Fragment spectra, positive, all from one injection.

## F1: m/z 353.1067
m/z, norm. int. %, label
118.065, 3, 
130.066, 3, 
145.076, 100, C9H9N2+
146.079, 10, 
163.032, 16, C8H7N2S+
164.038, 3, 
165.048, 21, C8H9N2S+
166.049, 2, 
171.056, 8, C10H7N2O+
174.055, 2, 
178.043, 5, C8H8N3S+
180.058, 4, C8H10N3S+
189.065, 4, C10H9N2O2+
190.071, 2, 
Call: Tentative composition C18H17N4O2S+. RT = 4.0 min

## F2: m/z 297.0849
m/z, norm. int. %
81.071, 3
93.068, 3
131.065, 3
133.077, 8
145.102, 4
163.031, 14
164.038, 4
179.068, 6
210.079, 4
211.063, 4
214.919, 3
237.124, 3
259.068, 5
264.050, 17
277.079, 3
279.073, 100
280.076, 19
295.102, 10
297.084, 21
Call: C14H11F3N2O2, seen as [M+H]+; assigned to Flunixin, Cc1c(Nc2ncccc2C(=O)O)cccc1C(F)(F)F. RT = 5.0 min

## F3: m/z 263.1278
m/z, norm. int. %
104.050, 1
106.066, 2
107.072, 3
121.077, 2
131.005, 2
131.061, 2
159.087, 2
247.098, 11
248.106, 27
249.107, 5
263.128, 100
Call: Tentative composition C15H19O4+. This scan alone may not settle the call. RT = 5.2 min

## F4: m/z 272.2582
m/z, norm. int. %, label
86.061, 10, 
88.075, 6, 
98.974, 4, 
100.076, 25, C5H10NO+
102.089, 5, 
105.070, 5, C8H9+
106.085, 4, C4H12NO2+
109.102, 3, 
118.085, 3, 
133.064, 4, 
159.080, 3, 
224.240, 5, 
254.247, 100, C16H32NO+ (loss of H2O)
255.248, 14, 
256.258, 7, 
272.257, 14, C16H34NO2+ precursor
Call: C16H34NO2+; most likely C16H33NO2 as [M+H]+. No structure assigned. RT = 5.4 min.
Chance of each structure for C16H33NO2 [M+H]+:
- CCCCCCCCCCCCN1CCOC(O)C1 (in silico), p=11%
- something else, p=89%

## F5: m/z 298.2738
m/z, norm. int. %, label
67.057, 8, 
79.054, 5, C6H7+
81.071, 13, 
82.064, 6, 
83.085, 7, C6H11+
93.071, 7, C7H9+
95.085, 19, C7H11+
105.070, 7, C8H9+
109.100, 4, 
121.102, 4, 
123.117, 5, C9H15+
159.115, 4, 
209.080, 3, 
250.253, 26, C17H32N+ (loss of CH4O2)
251.260, 5, 
262.252, 35, C18H32N+ (loss of 2 H2O)
263.255, 6, 
279.072, 7, 
280.227, 5, 
280.262, 100, C18H34NO+ (loss of H2O)
281.267, 19, 
Call: Tentatively the lipid SPB 18:2;O2 (C18H35NO2, [M+H]+). RT = 5.7 min

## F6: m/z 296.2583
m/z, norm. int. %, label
82.067, 8, 
93.068, 4, 
95.087, 4, 
105.070, 4, 
107.083, 6, 
110.975, 3, 
119.086, 4, C9H11+
147.116, 5, C11H15+
224.236, 10, 
236.237, 100, C16H30N+ (loss of C2H4O2)
237.240, 18, 
249.222, 4, 
254.245, 5, 
277.210, 4, 
Call: Tentative composition C18H34NO2+. Another ion of the same compound would help confirm this. RT = 6.3 min

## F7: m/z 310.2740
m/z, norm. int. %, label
81.072, 3, 
82.065, 4, 
93.070, 3, 
96.081, 4, 
238.253, 10, C16H32N+ (loss of C3H4O2)
239.258, 2, 
250.252, 100, C17H32N+ (loss of C2H4O2)
251.125, 2, 
251.257, 18, 
268.262, 3, 
Call: Likely the lipid Cer 19:1;O2 (C19H37NO3, [M+H-H2O]+). RT = 6.7 min

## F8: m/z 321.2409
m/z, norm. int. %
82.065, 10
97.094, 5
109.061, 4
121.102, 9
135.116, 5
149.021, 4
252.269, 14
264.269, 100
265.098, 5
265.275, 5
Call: Tentative composition C18H34NaO3+. Another ion of the same compound would help confirm this. Some main peaks are unassigned, so the spectrum may be mixed. RT = 7.1 min

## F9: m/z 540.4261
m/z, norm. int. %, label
81.070, 2, 
84.080, 3, 
102.091, 9, C5H12NO+
123.118, 14, C9H15+
197.081, 2, 
237.108, 5, 
283.264, 42, C18H35O2+
284.266, 7, 
295.153, 4, C16H23O5+
300.290, 6, C18H38NO2+
340.320, 100, C21H42NO2+
341.324, 32, 
342.326, 6, 
366.339, 3, 
540.427, 22, C31H58NO6+ precursor
Call: C31H58NO6+; most likely C31H57NO6 as [M+H]+. No structure assigned. RT = 7.4 min.
Chance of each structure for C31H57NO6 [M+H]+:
- CCCCCCCCCCCCCCCC(=O)OCCN1C(C)(C)CC(OC(=O)CCC(=O)O)CC1(C)C (in silico), p=23%
- something else, p=77%

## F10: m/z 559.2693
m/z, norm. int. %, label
137.098, 8, 
295.147, 4, C23H19+
337.109, 6, 
365.140, 4, 
389.138, 5, C24H21O5+
403.187, 6, 
415.185, 6, 
417.173, 5, 
427.195, 5, 
431.187, 20, C27H27O5+
439.185, 6, 
445.200, 7, C28H29O5+
455.198, 9, 
457.202, 43, C29H29O5+
458.198, 7, 
459.210, 4, 
471.262, 4, 
473.203, 4, 
485.269, 10, C32H37O4+ (loss of C2H2O3)
495.246, 6, 
499.253, 15, 
513.263, 100, C33H37O5+ (loss of CH2O2)
514.268, 35, 
515.272, 5, 
523.247, 5, C34H35O5+ (loss of 2 H2O)
541.259, 45, C34H37O6+ (loss of H2O)
542.265, 21, 
556.289, 4, 
Call: Tentative composition C34H39O7+. RT = 7.5 min.
Chance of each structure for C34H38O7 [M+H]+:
- CC1(C)CCCC2(C)C3=CC(=O)C(=O)C(=C4C(=O)C5C(C)(C)CCCC5(C)c5cc(O)c(O)cc54)C3=C(O)C(O)=C12, p=22%
- CC(=O)C1=C(O)C2(O)C(=O)C3=C(O)c4c(O)ccc(-c5ccc(C(C)C)cc5)c4CC3(C)CC2(C)C(C(C)C)C1=O, p=6%
- something else, p=72%

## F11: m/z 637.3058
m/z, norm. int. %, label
123.041, 7, 
137.058, 3, 
147.117, 4, C11H15+
148.123, 3, 
163.014, 3, 
223.092, 4, 
235.130, 4, 
295.114, 5, 
337.025, 33, 
338.030, 7, 
377.327, 4, C21H45O5+
393.083, 24, 
394.090, 3, 
469.118, 10, C21H27O8P2+
525.179, 32, C25H35O8P2+
526.187, 6, 
581.243, 100, C29H43O8P2+ (loss of C4H8)
582.245, 29, 
583.251, 4, 
635.446, 4, 
637.306, 27, C33H51O8P2+ precursor
Call: Tentative composition C33H51O8P2+. RT = 8.2 min.
Chance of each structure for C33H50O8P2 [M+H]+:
- CC(C)(C)c1ccc(OP2(=O)OCC3(CO2)COP(=O)(Oc2ccc(C(C)(C)C)cc2C(C)(C)C)OC3)c(C(C)(C)C)c1, p=47%
- something else, p=53%

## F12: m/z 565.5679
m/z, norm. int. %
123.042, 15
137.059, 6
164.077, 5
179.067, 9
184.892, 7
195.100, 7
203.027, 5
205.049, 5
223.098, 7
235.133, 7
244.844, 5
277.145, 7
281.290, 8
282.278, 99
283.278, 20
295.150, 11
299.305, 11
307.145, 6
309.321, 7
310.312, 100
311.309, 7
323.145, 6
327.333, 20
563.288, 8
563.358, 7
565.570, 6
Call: Ion formula C36H73N2O2+; adduct and structure open. This scan alone may not settle the call. RT = 9.0 min

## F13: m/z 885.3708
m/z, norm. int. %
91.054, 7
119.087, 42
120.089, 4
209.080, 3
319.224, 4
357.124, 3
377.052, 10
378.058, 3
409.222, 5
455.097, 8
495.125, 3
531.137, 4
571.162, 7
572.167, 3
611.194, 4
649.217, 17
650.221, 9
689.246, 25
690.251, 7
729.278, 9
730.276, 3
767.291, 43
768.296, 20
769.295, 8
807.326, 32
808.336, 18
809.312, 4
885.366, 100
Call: Tentatively CC(C)(c1ccccc1)c1ccc(OP2(=O)OCC3(CO2)COP(=O)(Oc2ccc(C(C)(C)c4ccccc4)cc2C(C)(C)c2ccccc2)OC3)c(C(C)(C)c2ccccc2)c1 (C53H58O8P2, [M+H]+). RT = 9.0 min

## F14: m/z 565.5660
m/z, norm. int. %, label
123.044, 7, C7H7O2+
135.115, 5, 
163.109, 4, 
179.102, 6, 
181.082, 4, 
184.884, 5, 
195.100, 6, 
209.077, 7, 
235.132, 5, 
244.842, 6, 
275.180, 4, 
279.161, 6, 
279.193, 5, 
281.294, 19, C18H37N2+
282.153, 4, 
282.280, 100, C18H36NO+
283.278, 13, 
295.154, 5, 
299.306, 19, C18H39N2O+
300.314, 4, 
309.329, 9, 
310.309, 90, C20H40NO+
311.148, 5, 
311.316, 24, 
323.182, 5, 
327.336, 17, C20H43N2O+
463.266, 4, 
563.371, 6, 
Call: [M+H]+ of C36H72N2O2; probably N-[2-(hexadecanoylamino)ethyl]octadecanamide, CCCCCCCCCCCCCCCCCC(=O)NCCNC(=O)CCCCCCCCCCCCCCC or a near isomer. RT = 9.0 min.
Chance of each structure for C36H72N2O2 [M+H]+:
- N-[2-(hexadecanoylamino)ethyl]octadecanamide, CCCCCCCCCCCCCCCCCC(=O)NCCNC(=O)CCCCCCCCCCCCCCC, p=71%
- something else, p=29%

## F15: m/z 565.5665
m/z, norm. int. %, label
109.101, 5, C8H13+
121.103, 6, 
123.040, 6, 
137.055, 7, 
191.101, 4, 
197.078, 5, 
209.080, 4, 
223.091, 5, 
237.115, 6, 
251.090, 5, 
277.146, 4, 
281.293, 18, 
282.280, 100, C18H36NO+
283.282, 29, 
293.137, 6, 
295.151, 6, 
299.307, 22, 
309.325, 18, 
310.311, 97, C20H40NO+
311.314, 22, 
321.166, 4, 
327.336, 20, C20H43N2O+
328.338, 6, 
346.788, 5, 
353.187, 5, 
547.569, 4, 
563.281, 5, 
563.385, 6, 
Call: [M+H]+ of C36H72N2O2; probably N-[2-(hexadecanoylamino)ethyl]octadecanamide, CCCCCCCCCCCCCCCCCC(=O)NCCNC(=O)CCCCCCCCCCCCCCC or a near isomer. Likely class: Fatty Acyls. This scan alone may not settle the call. RT = 9.1 min.
Chance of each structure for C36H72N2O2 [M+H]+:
- N-[2-(hexadecanoylamino)ethyl]octadecanamide, CCCCCCCCCCCCCCCCCC(=O)NCCNC(=O)CCCCCCCCCCCCCCC, p=74%
- something else, p=26%

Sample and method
Source: Rhinoceros unicornis
Instrument: maXis
Preparation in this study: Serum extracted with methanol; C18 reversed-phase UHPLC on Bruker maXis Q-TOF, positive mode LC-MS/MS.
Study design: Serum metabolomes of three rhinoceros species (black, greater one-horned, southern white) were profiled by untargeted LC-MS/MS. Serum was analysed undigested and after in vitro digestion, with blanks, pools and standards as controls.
Extract: methanol
Treatment: digested
Material: serum
Data set: SD Zoo - Rhino serum - 2020
Tags: Rhino, serum metabolome
Accession: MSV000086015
